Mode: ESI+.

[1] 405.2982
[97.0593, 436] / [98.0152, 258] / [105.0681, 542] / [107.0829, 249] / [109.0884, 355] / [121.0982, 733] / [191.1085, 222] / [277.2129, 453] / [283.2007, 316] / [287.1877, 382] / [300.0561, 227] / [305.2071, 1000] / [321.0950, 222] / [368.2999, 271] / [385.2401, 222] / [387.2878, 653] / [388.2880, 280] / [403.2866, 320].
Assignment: Losses from the precursor: H2O to 387.2878. Candidate ion formulas, none certain: C20H41N2O6+ 0.16. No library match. Observed at 17.2 min.

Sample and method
Source: Bacteria (unidentified marine isolate)
MS platform: micrOTOF-Q II
Study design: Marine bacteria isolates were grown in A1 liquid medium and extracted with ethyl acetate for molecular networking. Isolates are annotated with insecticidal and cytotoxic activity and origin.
Sample: extract: ethyl acetate; method: C18 reverse phase, ESI positive, micrOTOF-Q II; insecticidal activity class: C; medium: A1 liquid medium; material: bacterial culture extract
Dataset: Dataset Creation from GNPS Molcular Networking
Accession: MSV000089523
